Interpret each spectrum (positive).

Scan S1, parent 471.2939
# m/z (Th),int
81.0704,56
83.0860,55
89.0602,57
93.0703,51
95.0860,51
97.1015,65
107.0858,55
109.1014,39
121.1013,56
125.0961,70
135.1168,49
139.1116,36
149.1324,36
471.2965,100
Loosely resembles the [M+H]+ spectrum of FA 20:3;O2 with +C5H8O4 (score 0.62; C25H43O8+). Candidate ion formulas, none certain: C25H43O8+, score 0.67. Under C25H43O8+: fragments: 149.1324 C11H17+, 139.1116 C9H15O+, 135.1168 C10H15+, 121.1013 C9H13+, 109.1014 C8H13+, 107.0858 C8H11+, 97.1015 C7H13+, 95.0860 C7H11+, 93.0703 C7H9+, 89.0602 C4H9O2+, 83.0860 C6H11+, 81.0704 C6H9+. Retention time: 295 s.

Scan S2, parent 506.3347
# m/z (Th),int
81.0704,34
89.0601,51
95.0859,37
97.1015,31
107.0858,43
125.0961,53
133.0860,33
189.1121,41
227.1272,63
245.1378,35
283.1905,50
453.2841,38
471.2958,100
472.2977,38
Small ions: 107.0858 C8H11+, 97.1015 C7H13+, 95.0859 C7H11+, 89.0601 C4H9O2+, 81.0704 C6H9+. Often a marker: 89.0601 (polyethylene glycol unit); isomers are possible. Retention time: 297 s.

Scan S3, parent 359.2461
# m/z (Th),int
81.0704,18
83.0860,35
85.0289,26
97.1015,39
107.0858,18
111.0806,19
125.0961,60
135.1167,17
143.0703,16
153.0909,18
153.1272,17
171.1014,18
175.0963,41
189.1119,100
Small ions: 135.1167 C10H15+, 111.0806 C7H11O+, 107.0858 C8H11+, 97.1015 C7H13+, 85.0289 C4H5O2+, 83.0860 C6H11+, 81.0704 C6H9+. Retention time: 297 s.

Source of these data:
Source given for the study: environmental samples
Instrument: Q Exactive
This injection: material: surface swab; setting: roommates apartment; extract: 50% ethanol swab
Title: MS Human Habitat Group 4
Keywords: Room, floor, furniture, environment
